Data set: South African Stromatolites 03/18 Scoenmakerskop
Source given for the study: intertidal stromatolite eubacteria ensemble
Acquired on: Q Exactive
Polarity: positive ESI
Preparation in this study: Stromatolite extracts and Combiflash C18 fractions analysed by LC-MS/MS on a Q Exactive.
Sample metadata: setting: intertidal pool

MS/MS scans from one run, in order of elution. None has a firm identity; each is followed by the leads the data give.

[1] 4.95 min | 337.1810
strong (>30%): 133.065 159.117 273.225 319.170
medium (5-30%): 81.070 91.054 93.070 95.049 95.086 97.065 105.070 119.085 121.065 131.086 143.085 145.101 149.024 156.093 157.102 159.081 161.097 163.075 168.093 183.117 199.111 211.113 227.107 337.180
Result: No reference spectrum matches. Formula: undetermined. Losses from the precursor: H2O to 319.170. By mass alone: 159.117 C12H15+, 157.102 C12H13+, 145.101 C11H13+, 143.085 C11H11+, 131.086 C10H11+, 121.065 C8H9O+, 119.085 C9H11+, 105.070 C8H9+, 97.065 C6H9O+, 95.086 C7H11+, 95.049 C6H7O+, 93.070 C7H9+, 91.054 C7H7+, 81.070 C6H9+.

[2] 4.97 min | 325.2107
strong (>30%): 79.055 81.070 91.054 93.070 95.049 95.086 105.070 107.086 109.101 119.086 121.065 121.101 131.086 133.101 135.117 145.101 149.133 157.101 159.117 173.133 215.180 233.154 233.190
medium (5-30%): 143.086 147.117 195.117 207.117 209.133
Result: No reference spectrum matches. Formula: undetermined. By mass alone: 173.133 C13H17+, 159.117 C12H15+, 149.133 C11H17+, 147.117 C11H15+, 145.101 C11H13+, 135.117 C10H15+, 133.101 C10H13+, 131.086 C10H11+, 121.101 C9H13+, 121.065 C8H9O+, 119.086 C9H11+, 109.101 C8H13+, 107.086 C8H11+, 105.070 C8H9+, 95.086 C7H11+, 95.049 C6H7O+, 93.070 C7H9+, 91.054 C7H7+, 81.070 C6H9+, 79.055 C6H7+. Possible markers: 91.054 (benzyl or tropylium).

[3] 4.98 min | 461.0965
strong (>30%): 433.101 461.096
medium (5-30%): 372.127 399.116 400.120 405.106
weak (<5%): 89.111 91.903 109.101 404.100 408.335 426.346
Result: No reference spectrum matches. Formula: undetermined. Losses from the precursor: CO to 433.101. By mass alone: 109.101 C8H13+.

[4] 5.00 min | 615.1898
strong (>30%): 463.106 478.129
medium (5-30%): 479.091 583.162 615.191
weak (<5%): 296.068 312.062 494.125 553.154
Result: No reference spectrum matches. Formula: undetermined. Losses from the precursor: CH4O to 583.162.

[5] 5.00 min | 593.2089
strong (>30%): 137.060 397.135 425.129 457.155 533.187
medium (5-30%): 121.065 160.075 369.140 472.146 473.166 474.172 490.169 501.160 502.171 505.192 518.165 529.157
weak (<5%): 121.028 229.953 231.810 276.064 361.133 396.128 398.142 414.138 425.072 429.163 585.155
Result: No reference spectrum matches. Formula: undetermined. Losses from the precursor: C2H4O2 to 533.187. By mass alone: 121.065 C8H9O+.

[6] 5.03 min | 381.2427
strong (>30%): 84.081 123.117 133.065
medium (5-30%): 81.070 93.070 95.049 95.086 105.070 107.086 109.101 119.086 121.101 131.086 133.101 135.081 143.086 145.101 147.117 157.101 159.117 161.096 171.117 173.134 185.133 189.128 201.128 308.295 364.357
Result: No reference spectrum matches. Formula candidates: C17H37N2O5S+ (score 0.21, explains 87%). By mass alone: 171.117 C13H15+, 159.117 C12H15+, 157.101 C12H13+, 147.117 C11H15+, 145.101 C11H13+, 143.086 C11H11+, 135.081 C9H11O+, 133.101 C10H13+, 131.086 C10H11+, 123.117 C9H15+, 121.101 C9H13+, 119.086 C9H11+, 109.101 C8H13+, 107.086 C8H11+, 105.070 C8H9+, 95.086 C7H11+, 95.049 C6H7O+, 93.070 C7H9+, 84.081 C5H10N+, 81.070 C6H9+. Possible markers: 84.081 (lysine or pipecolate immonium).

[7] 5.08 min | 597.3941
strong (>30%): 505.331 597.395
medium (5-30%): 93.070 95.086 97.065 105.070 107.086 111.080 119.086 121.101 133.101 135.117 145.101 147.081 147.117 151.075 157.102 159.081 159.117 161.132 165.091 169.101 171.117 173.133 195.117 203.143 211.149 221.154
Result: Best ion formula, uncertain: C40H53O4+. Class: Prenol lipids. (p = 0.86).
Annotated peaks: 597.395 C40H53O4+ precursor | 505.331 C33H45O4+ | 221.154 C14H21O2+ | 211.149 C16H19+ | 203.143 C14H19O+ | 195.117 C15H15+ | 173.133 C13H17+ | 171.117 C13H15+ | 169.101 C13H13+ | 165.091 C10H13O2+ | 161.132 C12H17+ | 159.117 C12H15+ | 159.081 C11H11O+ | 157.102 C12H13+ | 151.075 C9H11O2+ | 147.117 C11H15+ | 147.081 C10H11O+ | 145.101 C11H13+ | 135.117 C10H15+ | 133.101 C10H13+ | 121.101 C9H13+ | 119.086 C9H11+ | 111.080 C7H11O+ | 107.086 C8H11+ | 105.070 C8H9+ | 97.065 C6H9O+ | 95.086 C7H11+ | 93.070 C7H9+

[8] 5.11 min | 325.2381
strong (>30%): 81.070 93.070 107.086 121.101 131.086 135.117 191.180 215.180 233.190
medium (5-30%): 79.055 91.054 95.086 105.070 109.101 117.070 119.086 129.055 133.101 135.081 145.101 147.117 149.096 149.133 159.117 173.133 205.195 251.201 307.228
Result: Probably MG 16:3, C19H32O4, as [M+H]+. (p = 0.87).
Annotated peaks: 307.228 C19H31O3+ | 251.201 C16H27O2+ | 233.190 C16H25O+ | 215.180 C16H23+ | 205.195 C15H25+ | 191.180 C14H23+ | 173.133 C13H17+ | 159.117 C12H15+ | 149.133 C11H17+ | 149.096 C10H13O+ | 147.117 C11H15+ | 145.101 C11H13+ | 135.117 C10H15+ | 135.081 C9H11O+ | 133.101 C10H13+ | 131.086 C10H11+ | 129.055 C6H9O3+ | 121.101 C9H13+ | 119.086 C9H11+ | 117.070 C9H9+ | 109.101 C8H13+ | 107.086 C8H11+ | 105.070 C8H9+ | 95.086 C7H11+ | 93.070 C7H9+ | 91.054 C7H7+ | 81.070 C6H9+ | 79.055 C6H7+
